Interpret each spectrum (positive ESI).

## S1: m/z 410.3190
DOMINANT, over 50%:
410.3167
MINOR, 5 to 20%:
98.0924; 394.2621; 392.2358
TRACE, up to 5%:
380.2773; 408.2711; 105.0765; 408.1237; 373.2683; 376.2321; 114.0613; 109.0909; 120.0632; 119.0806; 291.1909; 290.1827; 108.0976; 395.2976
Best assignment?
Low-mass fragments fit 120.0632 C4H10NO3+. No confident formula. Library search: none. Retention time: 13.8 min.

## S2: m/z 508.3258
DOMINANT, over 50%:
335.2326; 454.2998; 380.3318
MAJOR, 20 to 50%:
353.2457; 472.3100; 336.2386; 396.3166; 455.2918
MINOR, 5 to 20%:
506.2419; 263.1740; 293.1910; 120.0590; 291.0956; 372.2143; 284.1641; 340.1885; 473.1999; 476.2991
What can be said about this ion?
Losses from the precursor: CH4O to 476.2991. No confident formula. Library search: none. Retention time: 13.9 min.

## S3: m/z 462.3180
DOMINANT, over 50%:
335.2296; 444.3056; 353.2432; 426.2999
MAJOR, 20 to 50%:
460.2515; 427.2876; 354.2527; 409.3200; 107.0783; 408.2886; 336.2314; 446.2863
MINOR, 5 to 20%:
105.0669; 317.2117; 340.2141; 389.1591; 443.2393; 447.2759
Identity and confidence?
Best ion formula, uncertain: C27H44NO5+. Retention time: 14.0 min.

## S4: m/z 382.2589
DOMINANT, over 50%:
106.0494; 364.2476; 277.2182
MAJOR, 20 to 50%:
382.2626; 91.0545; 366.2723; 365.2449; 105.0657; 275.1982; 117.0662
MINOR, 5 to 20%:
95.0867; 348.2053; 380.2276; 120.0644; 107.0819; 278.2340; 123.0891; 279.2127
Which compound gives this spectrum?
Best ion formula, uncertain: C21H36NO5+. Confidence 0.80. Retention time: 14.0 min.
Fragment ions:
91.0545: C7H7+
95.0867: C7H11+
106.0494: C3H8NO3+
120.0644: C4H10NO3+
275.1982: C18H27O2+
278.2340: C14H32NO4+
279.2127: C14H31O5+
364.2476: C21H34NO4+

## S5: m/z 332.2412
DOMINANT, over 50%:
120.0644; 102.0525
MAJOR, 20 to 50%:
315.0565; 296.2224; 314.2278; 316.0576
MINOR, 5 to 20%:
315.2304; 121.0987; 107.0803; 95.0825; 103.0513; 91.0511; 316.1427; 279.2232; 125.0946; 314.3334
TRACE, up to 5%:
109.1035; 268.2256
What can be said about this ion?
C17H34NO5+; most likely C17H33NO5 as [M+H]+. No structure assigned. Class: Carboxylic acids and derivatives. Confidence 0.84. Retention time: 14.2 min.
Fragment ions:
120.0644: C4H10NO3+
125.0946: C8H13O+
268.2256: C16H30NO2+
296.2224: C17H30NO3+
314.2278: C17H32NO4+
Possible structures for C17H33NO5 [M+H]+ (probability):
CCCCCCCCCCC(O)CC(=O)NC(C(=O)O)C(C)O (in silico), p=0.11
2-(dodecoxycarbonylamino)-3-hydroxybutanoic acid, CCCCCCCCCCCCOC(=O)NC(C(=O)O)C(C)O, p=0.04
not listed, p=0.85

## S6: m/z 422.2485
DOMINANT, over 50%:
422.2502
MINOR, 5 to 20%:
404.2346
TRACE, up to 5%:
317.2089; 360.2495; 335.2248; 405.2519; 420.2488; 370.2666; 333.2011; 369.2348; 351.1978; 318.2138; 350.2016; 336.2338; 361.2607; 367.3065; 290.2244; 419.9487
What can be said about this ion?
Best ion formula, uncertain: C21H37NNaO6+. Confidence 0.63. Retention time: 14.3 min.
Fragment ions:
336.2338: C16H34NO6+
360.2495: C20H35NNaO3+
404.2346: C21H35NNaO5+
422.2502: C21H37NNaO6+ precursor

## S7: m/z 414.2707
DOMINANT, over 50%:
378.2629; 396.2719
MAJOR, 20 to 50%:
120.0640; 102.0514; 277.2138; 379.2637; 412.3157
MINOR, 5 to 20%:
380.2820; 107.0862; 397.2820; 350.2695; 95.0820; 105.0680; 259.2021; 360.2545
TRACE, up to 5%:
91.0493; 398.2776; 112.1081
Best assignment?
Losses from the precursor: H2S to 380.2820. Low-mass fragments fit 120.0640 C4H10NO3+, 107.0862 C8H11+. No confident formula. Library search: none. Retention time: 14.3 min.

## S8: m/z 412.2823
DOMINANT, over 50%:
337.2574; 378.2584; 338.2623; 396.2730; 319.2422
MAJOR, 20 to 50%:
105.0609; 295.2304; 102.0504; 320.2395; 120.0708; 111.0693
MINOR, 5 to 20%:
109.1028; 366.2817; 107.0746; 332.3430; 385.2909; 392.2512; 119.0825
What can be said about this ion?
Best ion formula, uncertain: C26H38NO3+. May be an in-source fragment. Retention time: 14.4 min.

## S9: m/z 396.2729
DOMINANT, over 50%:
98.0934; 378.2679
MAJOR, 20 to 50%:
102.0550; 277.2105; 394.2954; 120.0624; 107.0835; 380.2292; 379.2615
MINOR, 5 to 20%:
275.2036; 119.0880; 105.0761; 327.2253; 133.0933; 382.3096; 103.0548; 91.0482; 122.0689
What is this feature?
Best ion formula, uncertain: C22H38NO5+. Retention time: 14.5 min.

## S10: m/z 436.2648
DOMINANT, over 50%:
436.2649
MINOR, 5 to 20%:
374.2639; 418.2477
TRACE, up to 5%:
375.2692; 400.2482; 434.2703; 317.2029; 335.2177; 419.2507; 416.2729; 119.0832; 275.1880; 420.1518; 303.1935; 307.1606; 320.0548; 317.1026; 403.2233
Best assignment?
Best ion formula, uncertain: C22H39NNaO6+. Retention time: 14.6 min.

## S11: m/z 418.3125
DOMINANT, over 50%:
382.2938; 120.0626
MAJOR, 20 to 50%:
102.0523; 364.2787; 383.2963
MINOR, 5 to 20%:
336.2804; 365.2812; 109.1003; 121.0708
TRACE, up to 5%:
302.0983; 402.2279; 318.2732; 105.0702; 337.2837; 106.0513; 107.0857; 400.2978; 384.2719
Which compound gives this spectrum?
C22H44NO6+; most likely C22H43NO6 as [M+H]+. No structure assigned. Retention time: 14.6 min.

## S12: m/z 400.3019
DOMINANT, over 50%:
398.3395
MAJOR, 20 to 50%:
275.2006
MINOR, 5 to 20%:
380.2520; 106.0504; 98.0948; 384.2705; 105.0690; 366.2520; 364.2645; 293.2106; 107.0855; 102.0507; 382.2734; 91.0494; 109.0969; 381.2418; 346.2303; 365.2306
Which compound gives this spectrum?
Best ion formula, uncertain: C22H42NO5+. Another ion of the same compound would help confirm this. Retention time: 14.6 min.

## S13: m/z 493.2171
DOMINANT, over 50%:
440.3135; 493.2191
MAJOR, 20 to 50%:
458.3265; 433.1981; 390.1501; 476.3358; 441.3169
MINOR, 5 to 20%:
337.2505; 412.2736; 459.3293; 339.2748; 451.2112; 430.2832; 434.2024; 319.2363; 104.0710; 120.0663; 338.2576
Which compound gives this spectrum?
Losses from the precursor: C2H4O2 to 433.1981. Low-mass fragments fit 104.0710 C4H10NO2+. No confident formula. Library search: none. Retention time: 14.6 min.

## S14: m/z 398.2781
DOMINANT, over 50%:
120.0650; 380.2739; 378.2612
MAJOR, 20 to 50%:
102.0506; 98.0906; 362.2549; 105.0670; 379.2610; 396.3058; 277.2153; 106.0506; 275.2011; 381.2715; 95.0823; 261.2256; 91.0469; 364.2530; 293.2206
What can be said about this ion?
Losses from the precursor: 2 H2O to 362.2549. No confident formula. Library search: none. Retention time: 14.7 min.

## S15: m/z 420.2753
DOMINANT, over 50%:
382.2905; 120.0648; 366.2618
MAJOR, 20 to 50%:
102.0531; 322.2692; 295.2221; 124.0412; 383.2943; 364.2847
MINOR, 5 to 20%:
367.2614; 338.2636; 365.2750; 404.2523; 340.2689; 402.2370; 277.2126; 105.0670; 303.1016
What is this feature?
Low-mass fragments fit 120.0648 C4H10NO3+, 102.0531 C4H8NO2+. No confident formula. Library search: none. Retention time: 14.7 min.

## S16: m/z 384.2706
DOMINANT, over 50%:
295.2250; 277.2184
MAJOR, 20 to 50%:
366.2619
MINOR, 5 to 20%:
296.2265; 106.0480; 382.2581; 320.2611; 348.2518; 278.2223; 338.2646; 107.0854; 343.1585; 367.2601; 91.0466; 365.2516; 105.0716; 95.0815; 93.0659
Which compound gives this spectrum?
Best ion formula, uncertain: C21H38NO5+. Confidence 0.84. Retention time: 14.8 min.
Fragment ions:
106.0480: C3H8NO3+
107.0854: C8H11+
295.2250: C18H31O3+
338.2646: C20H36NO3+
348.2518: C21H34NO3+
366.2619: C21H36NO4+

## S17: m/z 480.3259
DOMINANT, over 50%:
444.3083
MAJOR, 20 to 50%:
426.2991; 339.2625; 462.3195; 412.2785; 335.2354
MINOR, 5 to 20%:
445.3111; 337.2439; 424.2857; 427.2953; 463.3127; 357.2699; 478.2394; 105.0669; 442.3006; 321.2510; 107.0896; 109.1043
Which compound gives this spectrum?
C27H46NO6+; most likely C27H45NO6 as [M+H]+. No structure assigned. A better scan would help confirm this. Confidence 0.76. Retention time: 14.8 min.
Fragment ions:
335.2354: C24H31O+
426.2991: C27H40NO3+
444.3083: C27H42NO4+
462.3195: C27H44NO5+

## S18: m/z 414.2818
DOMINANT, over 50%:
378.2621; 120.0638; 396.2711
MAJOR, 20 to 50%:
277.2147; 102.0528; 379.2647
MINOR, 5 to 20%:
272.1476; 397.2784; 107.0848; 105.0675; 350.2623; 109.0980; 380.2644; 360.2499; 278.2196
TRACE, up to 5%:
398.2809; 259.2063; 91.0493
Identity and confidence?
Best ion formula, uncertain: C22H40NO6+. Another ion of the same compound would help confirm this. Confidence 0.60. Retention time: 14.9 min.
Fragment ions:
102.0528: C4H8NO2+
105.0675: C8H9+
107.0848: C8H11+
120.0638: C4H10NO3+
272.1476: C13H22NO5+
277.2147: C18H29O2+
360.2499: C22H34NO3+
378.2621: C22H36NO4+
396.2711: C22H38NO5+

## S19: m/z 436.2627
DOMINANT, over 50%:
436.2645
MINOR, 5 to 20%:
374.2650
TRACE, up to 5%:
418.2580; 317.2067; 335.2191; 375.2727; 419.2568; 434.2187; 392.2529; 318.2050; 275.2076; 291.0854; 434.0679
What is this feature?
C22H39NNaO6+; most likely C22H39NO6 as [M+Na]+. No structure assigned. Confidence 0.74. Retention time: 14.9 min.
Fragment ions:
374.2650: C21H37NNaO3+
418.2580: C22H37NNaO5+
436.2645: C22H39NNaO6+ precursor

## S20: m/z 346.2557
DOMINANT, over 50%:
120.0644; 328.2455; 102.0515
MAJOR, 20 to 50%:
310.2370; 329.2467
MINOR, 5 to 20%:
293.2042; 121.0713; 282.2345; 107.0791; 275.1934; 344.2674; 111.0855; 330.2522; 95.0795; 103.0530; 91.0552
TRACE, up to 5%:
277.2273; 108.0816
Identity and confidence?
C18H36NO5+; most likely C18H35NO5 as [M+H]+. No structure assigned. Confidence 0.84. Retention time: 15.0 min.
Fragment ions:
91.0552: C7H7+
108.0816: C7H10N+
120.0644: C4H10NO3+
310.2370: C18H32NO3+
328.2455: C18H34NO4+

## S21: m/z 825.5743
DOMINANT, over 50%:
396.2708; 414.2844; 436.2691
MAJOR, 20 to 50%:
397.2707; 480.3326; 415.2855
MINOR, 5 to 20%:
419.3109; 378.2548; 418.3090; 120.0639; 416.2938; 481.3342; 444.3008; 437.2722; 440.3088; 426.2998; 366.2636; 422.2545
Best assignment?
Low-mass fragments fit 120.0639 C4H10NO3+. No confident formula. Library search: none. Retention time: 15.0 min.

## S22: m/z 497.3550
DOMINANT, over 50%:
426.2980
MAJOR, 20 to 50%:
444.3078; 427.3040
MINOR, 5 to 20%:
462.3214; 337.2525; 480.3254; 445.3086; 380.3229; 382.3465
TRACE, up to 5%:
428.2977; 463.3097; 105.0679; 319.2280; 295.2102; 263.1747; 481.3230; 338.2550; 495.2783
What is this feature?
[M+NH4]+ of C27H45NO6; probably Ala-CA, CC(NC(=O)CCC(C)C1CCC2C3C(O)CC4CC(O)CCC4(C)C3CC(O)C12C)C(=O)O or a near isomer. Class: Steroids and steroid derivatives. Confidence 0.75. Retention time: 15.0 min.
Fragment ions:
337.2525: C24H33O+
426.2980: C27H40NO3+
428.2977: C23H42NO6+
444.3078: C27H42NO4+
462.3214: C27H44NO5+
480.3254: C27H46NO6+

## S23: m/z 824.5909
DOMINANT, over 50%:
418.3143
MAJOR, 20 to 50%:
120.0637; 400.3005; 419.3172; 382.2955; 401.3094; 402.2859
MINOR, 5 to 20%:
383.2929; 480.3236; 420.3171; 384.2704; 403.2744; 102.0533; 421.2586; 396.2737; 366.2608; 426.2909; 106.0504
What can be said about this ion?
Low-mass fragments fit 120.0637 C4H10NO3+, 102.0533 C4H8NO2+. No confident formula. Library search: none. Retention time: 15.1 min.

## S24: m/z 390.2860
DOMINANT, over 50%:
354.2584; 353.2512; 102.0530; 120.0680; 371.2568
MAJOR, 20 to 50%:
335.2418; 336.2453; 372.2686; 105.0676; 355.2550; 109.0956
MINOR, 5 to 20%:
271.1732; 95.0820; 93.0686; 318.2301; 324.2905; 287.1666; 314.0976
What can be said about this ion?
Low-mass fragments fit 102.0530 C4H8NO2+. Tentative formulas, best first: C20H40NO6+ (score 0.12, explains 54%). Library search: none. Retention time: 15.2 min.

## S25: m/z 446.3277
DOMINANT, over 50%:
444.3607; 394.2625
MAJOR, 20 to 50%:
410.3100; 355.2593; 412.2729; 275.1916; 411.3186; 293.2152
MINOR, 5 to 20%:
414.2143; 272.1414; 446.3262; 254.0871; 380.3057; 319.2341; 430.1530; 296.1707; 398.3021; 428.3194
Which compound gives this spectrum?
Losses from the precursor: H2O to 428.3194, 2 H2O to 410.3100. No confident formula. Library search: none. Retention time: 15.3 min.

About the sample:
Organism or sample type: Bacillus axarquiensis
Acquired on: micrOTOF-Q II
Sample metadata: material: bacterial culture extract; extract: ethyl acetate; medium: A1 liquid medium; insecticidal activity class: C; method: C18 reverse phase, ESI positive, micrOTOF-Q II
Title: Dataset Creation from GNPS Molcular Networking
